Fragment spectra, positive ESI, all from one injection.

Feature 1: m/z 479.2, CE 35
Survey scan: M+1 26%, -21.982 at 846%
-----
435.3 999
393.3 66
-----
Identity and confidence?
Tentative composition C22H32NaO10+. This spectrum alone may not be enough to confirm it. Retention 49.7 min.

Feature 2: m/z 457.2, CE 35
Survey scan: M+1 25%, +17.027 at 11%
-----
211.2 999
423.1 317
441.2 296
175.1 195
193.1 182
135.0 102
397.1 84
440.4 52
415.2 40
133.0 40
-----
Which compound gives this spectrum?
Tentative composition C22H33O10+. This spectrum alone may not be enough to confirm it. Retention 50.2 min.

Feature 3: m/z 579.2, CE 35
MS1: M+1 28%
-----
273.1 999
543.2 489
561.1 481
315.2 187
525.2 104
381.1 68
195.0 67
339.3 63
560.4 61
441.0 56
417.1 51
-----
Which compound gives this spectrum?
Tentative composition C27H31O14+. This spectrum alone may not be enough to confirm it. Retention 50.5 min.

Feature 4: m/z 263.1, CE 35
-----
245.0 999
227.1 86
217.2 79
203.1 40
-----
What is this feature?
Tentative composition C15H19O4+. This spectrum alone may not be enough to confirm it. Retention 49.4 min.

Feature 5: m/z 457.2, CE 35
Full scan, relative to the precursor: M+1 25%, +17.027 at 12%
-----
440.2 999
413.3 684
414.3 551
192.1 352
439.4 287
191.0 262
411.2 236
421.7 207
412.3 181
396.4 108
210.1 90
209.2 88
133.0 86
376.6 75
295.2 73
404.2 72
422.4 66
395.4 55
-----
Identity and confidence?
Tentative composition C22H33O10+. This spectrum alone may not be enough to confirm it. Retention 50.1 min.

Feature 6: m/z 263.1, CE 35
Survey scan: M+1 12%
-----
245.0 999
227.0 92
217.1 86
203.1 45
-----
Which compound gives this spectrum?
Tentative composition C15H19O4+. This spectrum alone may not be enough to confirm it. Retention 49.5 min.

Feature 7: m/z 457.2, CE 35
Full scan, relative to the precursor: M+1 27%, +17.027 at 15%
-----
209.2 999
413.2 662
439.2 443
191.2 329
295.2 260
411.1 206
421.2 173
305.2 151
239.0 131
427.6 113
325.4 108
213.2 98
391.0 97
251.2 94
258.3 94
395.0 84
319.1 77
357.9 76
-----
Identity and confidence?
Tentative composition C22H33O10+. This spectrum alone may not be enough to confirm it. Retention 49.5 min.

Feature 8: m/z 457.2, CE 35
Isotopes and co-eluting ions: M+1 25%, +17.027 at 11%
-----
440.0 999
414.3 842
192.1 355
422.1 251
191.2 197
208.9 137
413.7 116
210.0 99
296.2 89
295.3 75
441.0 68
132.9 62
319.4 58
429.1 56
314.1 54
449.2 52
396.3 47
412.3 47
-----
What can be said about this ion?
Tentative composition C22H33O10+. This spectrum alone may not be enough to confirm it. Retention 50.2 min.

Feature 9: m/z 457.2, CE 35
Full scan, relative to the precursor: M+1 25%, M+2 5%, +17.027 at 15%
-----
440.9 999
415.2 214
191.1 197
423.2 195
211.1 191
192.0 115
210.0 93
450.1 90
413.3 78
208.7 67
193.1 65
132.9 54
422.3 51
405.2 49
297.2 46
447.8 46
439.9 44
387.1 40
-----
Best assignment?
Tentative composition C22H33O10+. This spectrum alone may not be enough to confirm it. Retention 50.1 min.

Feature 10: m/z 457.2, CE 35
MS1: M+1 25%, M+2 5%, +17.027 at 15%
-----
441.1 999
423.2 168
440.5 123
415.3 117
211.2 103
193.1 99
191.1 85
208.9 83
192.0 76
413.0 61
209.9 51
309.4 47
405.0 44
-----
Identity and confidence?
Tentative composition C22H33O10+. This spectrum alone may not be enough to confirm it. Retention 50.0 min.

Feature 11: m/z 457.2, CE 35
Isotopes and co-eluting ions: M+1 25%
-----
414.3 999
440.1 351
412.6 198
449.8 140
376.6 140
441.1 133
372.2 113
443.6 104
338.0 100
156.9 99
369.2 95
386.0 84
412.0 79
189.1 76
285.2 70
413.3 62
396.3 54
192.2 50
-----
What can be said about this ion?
Tentative composition C22H33O10+. This spectrum alone may not be enough to confirm it. Retention 50.2 min.

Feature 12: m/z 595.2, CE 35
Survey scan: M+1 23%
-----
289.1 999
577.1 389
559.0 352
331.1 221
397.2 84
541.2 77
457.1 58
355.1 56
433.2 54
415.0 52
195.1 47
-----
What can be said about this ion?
Tentative composition C27H31O15+. This spectrum alone may not be enough to confirm it. Confidence 0.84. Retention 49.4 min.

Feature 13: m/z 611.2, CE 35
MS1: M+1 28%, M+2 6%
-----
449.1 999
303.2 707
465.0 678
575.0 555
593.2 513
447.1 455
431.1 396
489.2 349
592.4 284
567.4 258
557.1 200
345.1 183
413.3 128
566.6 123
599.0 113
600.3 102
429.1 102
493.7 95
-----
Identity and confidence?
Tentative composition C28H35O15+. This spectrum alone may not be enough to confirm it. Retention 49.4 min.

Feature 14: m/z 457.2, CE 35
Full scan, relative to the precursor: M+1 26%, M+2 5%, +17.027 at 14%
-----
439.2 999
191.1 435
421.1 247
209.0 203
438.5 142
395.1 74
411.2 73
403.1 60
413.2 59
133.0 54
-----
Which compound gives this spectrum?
Tentative composition C22H33O10+. This spectrum alone may not be enough to confirm it. Retention 49.9 min.

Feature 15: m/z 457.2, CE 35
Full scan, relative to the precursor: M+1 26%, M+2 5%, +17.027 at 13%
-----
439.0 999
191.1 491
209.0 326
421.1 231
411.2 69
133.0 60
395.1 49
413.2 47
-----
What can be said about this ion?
Tentative composition C22H33O10+. This spectrum alone may not be enough to confirm it. Retention 49.9 min.

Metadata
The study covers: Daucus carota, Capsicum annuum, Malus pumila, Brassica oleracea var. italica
Mass spectrometer: LTQ-FT (Thermo Fisher Scientific)
This injection: isolate: KDRI2022_SE62_KP010; tissue: peeled fruit; organism: Citrus unshiu
Project: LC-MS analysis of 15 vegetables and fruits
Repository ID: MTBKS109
